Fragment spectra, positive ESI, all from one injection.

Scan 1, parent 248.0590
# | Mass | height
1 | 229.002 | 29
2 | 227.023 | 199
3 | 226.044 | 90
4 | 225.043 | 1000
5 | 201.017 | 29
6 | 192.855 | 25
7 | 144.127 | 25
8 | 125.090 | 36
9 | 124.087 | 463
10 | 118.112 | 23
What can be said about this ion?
Reads as siloxane background ion. Retention time: 2.3 min.

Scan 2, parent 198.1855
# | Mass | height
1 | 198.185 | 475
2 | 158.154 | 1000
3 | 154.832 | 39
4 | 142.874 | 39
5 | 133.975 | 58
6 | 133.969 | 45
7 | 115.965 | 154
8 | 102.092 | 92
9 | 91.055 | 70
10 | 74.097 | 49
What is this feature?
Tentative composition C12H24NO+. Retention time: 2.3 min.
Annotated peaks: 74.097 C4H12N+ | 91.055 C7H7+ | 102.092 C5H12NO+ | 158.154 C9H20NO+ | 198.185 C12H24NO+ precursor

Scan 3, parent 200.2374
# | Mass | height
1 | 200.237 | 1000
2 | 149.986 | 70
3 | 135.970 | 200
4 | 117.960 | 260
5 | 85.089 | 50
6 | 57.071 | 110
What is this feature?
Tentative composition C13H30N+. Retention time: 2.4 min.

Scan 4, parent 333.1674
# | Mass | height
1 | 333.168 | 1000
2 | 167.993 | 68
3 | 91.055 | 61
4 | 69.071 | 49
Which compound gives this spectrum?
Tentative composition C17H26NaO5+. Retention time: 2.4 min.
Annotated peaks: 69.071 C5H9+ | 91.055 C7H7+ | 333.168 C17H26NaO5+ precursor

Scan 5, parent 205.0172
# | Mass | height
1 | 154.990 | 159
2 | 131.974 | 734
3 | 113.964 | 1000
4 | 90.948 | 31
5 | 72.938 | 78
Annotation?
Reads as inorganic or metal-containing ion. Retention time: 2.4 min.

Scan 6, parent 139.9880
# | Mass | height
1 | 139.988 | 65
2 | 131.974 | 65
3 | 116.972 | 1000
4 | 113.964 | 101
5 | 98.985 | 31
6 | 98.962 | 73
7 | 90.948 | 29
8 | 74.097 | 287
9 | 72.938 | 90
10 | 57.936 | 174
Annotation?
Reads as inorganic or metal-containing ion. Retention time: 2.4 min.

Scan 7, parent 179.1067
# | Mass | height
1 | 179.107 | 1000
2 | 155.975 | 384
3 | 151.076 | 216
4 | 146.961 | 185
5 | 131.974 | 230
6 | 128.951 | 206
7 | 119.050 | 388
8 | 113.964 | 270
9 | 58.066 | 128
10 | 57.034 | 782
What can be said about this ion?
C11H15O2+; most likely C11H14O2 as [M+H]+. No structure assigned. Retention time: 2.4 min.

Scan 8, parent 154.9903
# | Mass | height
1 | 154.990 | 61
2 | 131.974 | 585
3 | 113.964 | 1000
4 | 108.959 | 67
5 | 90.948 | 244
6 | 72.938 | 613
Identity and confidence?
Reads as inorganic or metal-containing ion. Retention time: 2.4 min.

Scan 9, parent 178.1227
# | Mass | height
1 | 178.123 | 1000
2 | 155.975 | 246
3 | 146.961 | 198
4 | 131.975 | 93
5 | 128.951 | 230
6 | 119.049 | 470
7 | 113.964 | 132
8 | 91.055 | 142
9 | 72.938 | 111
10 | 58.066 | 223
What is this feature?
Ion formula C11H16NO+; adduct and structure open. Retention time: 2.5 min.

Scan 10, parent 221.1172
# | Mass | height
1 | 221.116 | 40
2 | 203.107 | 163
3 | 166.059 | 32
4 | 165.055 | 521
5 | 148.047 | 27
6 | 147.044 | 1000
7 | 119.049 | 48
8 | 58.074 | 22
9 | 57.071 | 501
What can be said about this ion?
[M+H]+ of C13H16O3; a weak lead is 3-(3-tert-butyl-4-hydroxyphenyl)prop-2-enoic acid, CC(C)(C)c1cc(C=CC(=O)O)ccc1O or something close to it. Retention time: 2.5 min.
Chance of each structure for C13H16O3 [M+H]+: 3-(3-tert-butyl-4-hydroxyphenyl)prop-2-enoic acid, CC(C)(C)c1cc(C=CC(=O)O)ccc1O, p=32% | 3-(4-butoxyphenyl)prop-2-enoic acid, CCCCOc1ccc(C=CC(=O)O)cc1, p=6% | 3-(5-tert-butyl-2-hydroxyphenyl)prop-2-enoic acid, CC(C)(C)c1ccc(O)c(C=CC(=O)O)c1, p=5% | 3-[4-(2-methylpropoxy)phenyl]prop-2-enoic acid, CC(C)COc1ccc(C=CC(=O)O)cc1, p=4% | other, p=53%
Annotated peaks: 57.071 C4H9+ | 119.049 C8H7O+ | 147.044 C9H7O2+ | 165.055 C9H9O3+ | 203.107 C13H15O2+ | 221.116 C13H17O3+ precursor

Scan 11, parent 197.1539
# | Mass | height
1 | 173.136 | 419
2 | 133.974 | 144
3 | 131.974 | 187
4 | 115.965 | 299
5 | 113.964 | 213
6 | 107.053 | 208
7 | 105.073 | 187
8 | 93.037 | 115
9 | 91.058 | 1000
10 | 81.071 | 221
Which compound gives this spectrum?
Tentative composition C12H21O2+. Much of the strong signal is not assigned to this ion. Retention time: 2.5 min.

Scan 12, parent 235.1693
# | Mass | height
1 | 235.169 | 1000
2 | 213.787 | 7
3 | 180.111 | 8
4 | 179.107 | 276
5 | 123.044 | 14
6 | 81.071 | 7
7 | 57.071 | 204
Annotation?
[M+H]+ of C15H22O2; a weak lead is 3,5-Ditert-butyl-4-hydroxybenzaldehyde, CC(C)(C)c1cc(C=O)cc(C(C)(C)C)c1O or something close to it. Retention time: 2.5 min.
Chance of each structure for C15H22O2 [M+H]+: 3,5-Ditert-butyl-4-hydroxybenzaldehyde, CC(C)(C)c1cc(C=O)cc(C(C)(C)C)c1O, p=44% | 3,5-Di-tert-butylsalicylaldehyde, CC(C)(C)c1cc(C=O)c(O)c(C(C)(C)C)c1, p=6% | other, p=50%
Annotated peaks: 57.071 C4H9+ | 123.044 C7H7O2+ | 179.107 C11H15O2+ | 235.169 C15H23O2+ precursor

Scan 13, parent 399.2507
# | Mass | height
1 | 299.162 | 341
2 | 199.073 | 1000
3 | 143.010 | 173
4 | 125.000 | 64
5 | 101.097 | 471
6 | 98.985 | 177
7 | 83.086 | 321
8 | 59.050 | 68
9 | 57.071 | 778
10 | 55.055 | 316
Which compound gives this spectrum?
[M+H]+ of C18H39O7P; best candidate, uncertain: Tri(butoxyethyl)phosphate, CCCCOCCOP(=O)(OCCOCCCC)OCCOCCCC. Retention time: 2.6 min.
Chance of each structure for C18H39O7P [M+H]+: Tri(butoxyethyl)phosphate, CCCCOCCOP(=O)(OCCOCCCC)OCCOCCCC, p=57% | other, p=43%
Annotated peaks: 55.055 C4H7+ | 57.071 C4H9+ | 59.050 C3H7O+ | 83.086 C6H11+ | 98.985 H4O4P+ | 101.097 C6H13O+ | 125.000 C2H6O4P+ | 143.010 C2H8O5P+ | 199.073 C6H16O5P+ | 299.162 C12H28O6P+

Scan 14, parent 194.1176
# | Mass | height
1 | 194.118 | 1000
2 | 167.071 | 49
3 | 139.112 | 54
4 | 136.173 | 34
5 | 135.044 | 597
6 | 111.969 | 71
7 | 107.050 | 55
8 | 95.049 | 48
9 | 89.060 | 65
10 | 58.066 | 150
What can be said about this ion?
[M]+ of C11H16NO2; a weak lead is (4-carboxyphenyl)methyl-trimethylazanium, C[N+](C)(C)Cc1ccc(C(=O)O)cc1 or something close to it. Retention time: 2.6 min.
Chance of each structure for C11H16NO2 [M]+: (4-carboxyphenyl)methyl-trimethylazanium, C[N+](C)(C)Cc1ccc(C(=O)O)cc1, p=34% | (3-carboxyphenyl)methyl-trimethylazanium, C[N+](C)(C)Cc1cccc(C(=O)O)c1, p=6% | other, p=60%
Annotated peaks: 58.066 C3H8N+ | 95.049 C6H7O+ | 107.050 C7H7O+ | 135.044 C8H7O2+ | 139.112 C9H15O+ | 194.118 C11H16NO2+ precursor

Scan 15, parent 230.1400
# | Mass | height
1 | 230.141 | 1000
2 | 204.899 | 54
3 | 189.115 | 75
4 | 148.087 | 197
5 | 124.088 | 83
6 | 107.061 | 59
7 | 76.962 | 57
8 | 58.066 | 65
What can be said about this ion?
Ion formula C12H16N5+; adduct and structure open. Likely class: Diazines. This scan alone may not settle the call. Retention time: 2.6 min.
Annotated peaks: 58.066 C3H8N+ | 107.061 C6H7N2+ | 124.088 C6H10N3+ | 148.087 C8H10N3+ | 230.141 C12H16N5+ precursor

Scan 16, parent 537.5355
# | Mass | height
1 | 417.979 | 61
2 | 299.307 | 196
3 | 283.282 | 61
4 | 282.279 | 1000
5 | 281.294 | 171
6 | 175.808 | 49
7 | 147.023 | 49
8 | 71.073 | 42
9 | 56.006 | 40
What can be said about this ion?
[M+H]+ of C34H68N2O2; a weak lead is N-[2-(hexadecanoylamino)ethyl]hexadecanamide, CCCCCCCCCCCCCCCC(=O)NCCNC(=O)CCCCCCCCCCCCCCC or something close to it. Retention time: 2.7 min.
Chance of each structure for C34H68N2O2 [M+H]+: N-[2-(hexadecanoylamino)ethyl]hexadecanamide, CCCCCCCCCCCCCCCC(=O)NCCNC(=O)CCCCCCCCCCCCCCC, p=39% | other, p=61%
Annotated peaks: 282.279 C18H36NO+ | 299.307 C18H39N2O+

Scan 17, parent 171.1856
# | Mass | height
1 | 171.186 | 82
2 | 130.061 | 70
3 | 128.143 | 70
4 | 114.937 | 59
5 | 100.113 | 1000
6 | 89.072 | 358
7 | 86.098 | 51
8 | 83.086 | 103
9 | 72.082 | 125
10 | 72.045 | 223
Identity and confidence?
C10H23N2+; most likely C10H22N2 as [M+H]+. No structure assigned. Retention time: 2.7 min.
Annotated peaks: 72.082 C4H10N+ | 83.086 C6H11+ | 86.098 C5H12N+ | 100.113 C6H14N+ | 128.143 C8H18N+ | 171.186 C10H23N2+ precursor

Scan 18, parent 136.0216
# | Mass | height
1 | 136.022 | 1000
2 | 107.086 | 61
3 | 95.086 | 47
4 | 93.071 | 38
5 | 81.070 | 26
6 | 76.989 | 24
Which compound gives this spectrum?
Tentative composition C7H6NS+. This scan alone may not settle the call. Retention time: 2.7 min.

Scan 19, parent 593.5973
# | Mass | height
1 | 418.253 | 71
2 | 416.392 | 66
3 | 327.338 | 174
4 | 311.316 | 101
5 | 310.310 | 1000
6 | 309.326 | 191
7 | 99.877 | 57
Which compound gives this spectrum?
Likely CCCCCCCCCCCCCCCCCC(=O)NCCNC(=O)CCCCCCCCCCCCCCCCC or a close isomer (C38H76N2O2, [M+H]+). Retention time: 2.7 min.
Chance of each structure for C38H76N2O2 [M+H]+: CCCCCCCCCCCCCCCCCC(=O)NCCNC(=O)CCCCCCCCCCCCCCCCC, p=75% | other, p=25%
Annotated peaks: 309.326 C20H41N2+ | 310.310 C20H40NO+ | 327.338 C20H43N2O+

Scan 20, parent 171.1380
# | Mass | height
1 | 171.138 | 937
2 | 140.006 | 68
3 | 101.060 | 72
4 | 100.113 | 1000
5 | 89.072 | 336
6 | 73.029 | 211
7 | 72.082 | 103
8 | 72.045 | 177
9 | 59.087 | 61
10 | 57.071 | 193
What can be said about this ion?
Tentative composition C10H19O2+. Retention time: 2.7 min.

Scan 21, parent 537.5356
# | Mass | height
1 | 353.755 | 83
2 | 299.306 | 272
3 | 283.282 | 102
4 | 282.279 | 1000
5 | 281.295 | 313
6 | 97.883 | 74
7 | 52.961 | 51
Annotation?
[M+H]+ of C34H68N2O2; a weak lead is N-[2-(hexadecanoylamino)ethyl]hexadecanamide, CCCCCCCCCCCCCCCC(=O)NCCNC(=O)CCCCCCCCCCCCCCC or something close to it. Likely class: Fatty Acyls. Retention time: 3.2 min.
Chance of each structure for C34H68N2O2 [M+H]+: N-[2-(hexadecanoylamino)ethyl]hexadecanamide, CCCCCCCCCCCCCCCC(=O)NCCNC(=O)CCCCCCCCCCCCCCC, p=39% | other, p=61%
Annotated peaks: 281.295 C18H37N2+ | 282.279 C18H36NO+ | 299.306 C18H39N2O+

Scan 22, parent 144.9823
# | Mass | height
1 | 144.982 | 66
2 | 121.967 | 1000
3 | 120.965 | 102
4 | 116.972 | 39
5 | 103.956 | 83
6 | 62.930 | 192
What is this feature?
Reads as inorganic or metal-containing ion. Retention time: 4.6 min.

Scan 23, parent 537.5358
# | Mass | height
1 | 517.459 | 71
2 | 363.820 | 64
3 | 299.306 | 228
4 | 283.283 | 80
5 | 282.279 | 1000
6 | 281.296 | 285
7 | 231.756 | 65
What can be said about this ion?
[M+H]+ of C34H68N2O2; a weak lead is N-[2-(hexadecanoylamino)ethyl]hexadecanamide, CCCCCCCCCCCCCCCC(=O)NCCNC(=O)CCCCCCCCCCCCCCC or something close to it. Retention time: 5.3 min.
Chance of each structure for C34H68N2O2 [M+H]+: N-[2-(hexadecanoylamino)ethyl]hexadecanamide, CCCCCCCCCCCCCCCC(=O)NCCNC(=O)CCCCCCCCCCCCCCC, p=39% | other, p=61%
Annotated peaks: 281.296 C18H37N2+ | 282.279 C18H36NO+ | 299.306 C18H39N2O+

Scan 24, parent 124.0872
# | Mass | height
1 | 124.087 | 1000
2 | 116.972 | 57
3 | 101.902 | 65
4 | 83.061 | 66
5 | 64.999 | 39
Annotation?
Ion formula C6H10N3+; adduct and structure open. This scan alone may not settle the call. Retention time: 5.4 min.

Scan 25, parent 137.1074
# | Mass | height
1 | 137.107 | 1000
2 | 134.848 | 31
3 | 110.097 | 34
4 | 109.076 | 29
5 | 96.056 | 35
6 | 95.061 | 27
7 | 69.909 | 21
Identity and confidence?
C8H13N2+; most likely C8H12N2 as [M+H]+. No structure assigned. Retention time: 5.7 min.
Chance of each structure for C8H12N2 [M+H]+: 2-Methyl-3-propylpyrazine, CCCc1nccnc1C, p=20% | 2-Methyl-5-propylpyrazine, CCCc1cnc(C)cn1, p=8% | N'-[(1E,3Z)-3-methylhexa-1,3,5-trienyl]methanimidamide, C=CC=C(C)C=CN=CN, p=6% | other, p=66%
Annotated peaks: 95.061 C5H7N2+ | 109.076 C6H9N2+ | 110.097 C7H12N+ | 137.107 C8H13N2+ precursor

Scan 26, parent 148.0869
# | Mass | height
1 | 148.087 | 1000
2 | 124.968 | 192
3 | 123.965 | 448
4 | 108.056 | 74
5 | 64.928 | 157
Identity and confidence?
Tentative composition C8H10N3+. This scan alone may not settle the call. Retention time: 5.7 min.

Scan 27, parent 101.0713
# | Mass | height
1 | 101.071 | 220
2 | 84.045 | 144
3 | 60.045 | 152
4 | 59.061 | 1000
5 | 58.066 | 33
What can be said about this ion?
C4H9N2O+; most likely C4H8N2O as [M+H]+. No structure assigned. Retention time: 5.8 min.
Chance of each structure for C4H8N2O [M+H]+: N-(1-aminoethylidene)acetamide, CC(=O)N=C(C)N, p=10% | N-(methyliminomethyl)acetamide, CN=CNC(C)=O, p=5% | other, p=85%
Annotated peaks: 59.061 C2H7N2+ | 60.045 C2H6NO+ | 84.045 C4H6NO+ | 101.071 C4H9N2O+ precursor

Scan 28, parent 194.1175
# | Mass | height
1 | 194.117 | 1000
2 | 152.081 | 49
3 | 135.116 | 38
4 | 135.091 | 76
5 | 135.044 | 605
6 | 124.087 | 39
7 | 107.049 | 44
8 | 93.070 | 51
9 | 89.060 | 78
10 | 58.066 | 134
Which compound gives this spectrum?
C11H16NO2+; most likely C11H15NO2 as [M+H]+. No structure assigned. This scan alone may not settle the call. Retention time: 5.8 min.
Chance of each structure for C11H15NO2 [M+H]+: Butyl 4-aminobenzoate, CCCCOC(=O)c1ccc(N)cc1, p=19% | CNC(C)Cc1cccc(C(=O)O)c1 (in silico), p=3% | CC(N)CCc1ccc2cc1OCO2, p=3% | other, p=75%
Annotated peaks: 58.066 C3H8N+ | 93.070 C7H9+ | 107.049 C7H7O+ | 135.044 C8H7O2+ | 135.116 C10H15+ | 194.117 C11H16NO2+ precursor

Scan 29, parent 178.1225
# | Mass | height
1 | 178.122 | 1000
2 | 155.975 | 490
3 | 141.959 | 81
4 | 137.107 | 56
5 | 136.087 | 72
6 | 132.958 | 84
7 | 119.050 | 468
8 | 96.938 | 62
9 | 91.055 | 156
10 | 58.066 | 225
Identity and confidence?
C11H16NO+; most likely C11H16NO as [M]+. No structure assigned. Retention time: 5.8 min.

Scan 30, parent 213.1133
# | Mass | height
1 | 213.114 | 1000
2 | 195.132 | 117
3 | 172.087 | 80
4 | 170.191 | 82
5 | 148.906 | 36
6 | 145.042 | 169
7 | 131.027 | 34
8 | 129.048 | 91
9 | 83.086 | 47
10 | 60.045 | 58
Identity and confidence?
Tentative composition C12H13N4+. This ion alone may not settle the call. Retention time: 5.8 min.

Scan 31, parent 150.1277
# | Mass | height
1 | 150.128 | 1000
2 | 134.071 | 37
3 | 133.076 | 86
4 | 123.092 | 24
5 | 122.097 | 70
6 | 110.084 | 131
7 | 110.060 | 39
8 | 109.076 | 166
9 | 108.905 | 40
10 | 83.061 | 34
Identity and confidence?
Ion formula C10H16N+; adduct and structure open. Retention time: 5.8 min.

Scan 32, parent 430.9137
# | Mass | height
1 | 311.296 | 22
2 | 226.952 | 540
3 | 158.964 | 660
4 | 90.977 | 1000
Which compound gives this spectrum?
Reads as salt cluster ion (C6H6O12Na7+). Retention time: 5.8 min.

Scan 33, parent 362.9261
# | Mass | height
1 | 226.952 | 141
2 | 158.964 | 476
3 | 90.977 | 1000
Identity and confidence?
Reads as salt cluster ion (C5H5O10Na6+). Retention time: 5.8 min.

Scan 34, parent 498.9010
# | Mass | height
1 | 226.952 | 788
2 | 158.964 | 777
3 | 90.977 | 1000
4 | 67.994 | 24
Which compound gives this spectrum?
Reads as salt cluster ion (C7H3O10F6Na6+). Retention time: 5.8 min.

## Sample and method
Organism listed for the study: Rattus norvegicus
Instrument: Q Exactive
Method: wash method
Dataset: ONR Primary - Stool and Plasma
